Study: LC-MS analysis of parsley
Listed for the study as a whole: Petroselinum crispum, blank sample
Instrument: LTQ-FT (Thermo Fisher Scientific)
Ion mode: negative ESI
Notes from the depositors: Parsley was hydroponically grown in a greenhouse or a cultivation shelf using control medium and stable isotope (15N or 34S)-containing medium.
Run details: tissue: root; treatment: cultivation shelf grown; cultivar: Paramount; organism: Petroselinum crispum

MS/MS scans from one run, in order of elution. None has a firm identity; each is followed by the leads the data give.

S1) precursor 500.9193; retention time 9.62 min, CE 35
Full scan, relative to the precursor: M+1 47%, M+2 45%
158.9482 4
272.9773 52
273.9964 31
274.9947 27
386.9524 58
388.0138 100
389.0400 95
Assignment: Reads as inorganic or metal-containing ion. This scan alone may not settle the call. Confidence 0.78.

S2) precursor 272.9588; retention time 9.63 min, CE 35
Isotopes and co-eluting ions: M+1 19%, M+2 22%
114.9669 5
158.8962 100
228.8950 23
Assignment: Reads as inorganic or metal-containing ion. This scan alone may not settle the call. Confidence 0.78.

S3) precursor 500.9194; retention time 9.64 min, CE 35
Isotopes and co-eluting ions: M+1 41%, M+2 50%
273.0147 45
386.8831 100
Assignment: Reads as inorganic or metal-containing ion. This scan alone may not settle the call. Confidence 0.78.

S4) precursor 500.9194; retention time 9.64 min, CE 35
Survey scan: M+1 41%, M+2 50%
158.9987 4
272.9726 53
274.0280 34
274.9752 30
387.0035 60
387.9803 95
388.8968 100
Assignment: Reads as inorganic or metal-containing ion. Confidence 0.65.

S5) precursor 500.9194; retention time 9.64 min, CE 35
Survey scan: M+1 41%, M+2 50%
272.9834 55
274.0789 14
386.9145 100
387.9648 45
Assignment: Reads as inorganic or metal-containing ion. This scan alone may not settle the call. Confidence 0.78.

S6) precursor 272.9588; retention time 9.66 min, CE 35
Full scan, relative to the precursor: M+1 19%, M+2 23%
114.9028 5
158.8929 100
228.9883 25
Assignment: Reads as inorganic or metal-containing ion. Confidence 0.65.

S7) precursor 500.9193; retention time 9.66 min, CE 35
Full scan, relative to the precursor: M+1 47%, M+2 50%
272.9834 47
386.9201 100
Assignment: Reads as inorganic or metal-containing ion. Confidence 0.80.

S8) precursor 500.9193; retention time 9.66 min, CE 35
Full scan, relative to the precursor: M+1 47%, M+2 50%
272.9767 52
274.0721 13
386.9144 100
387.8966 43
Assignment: Reads as inorganic or metal-containing ion. Confidence 0.80.
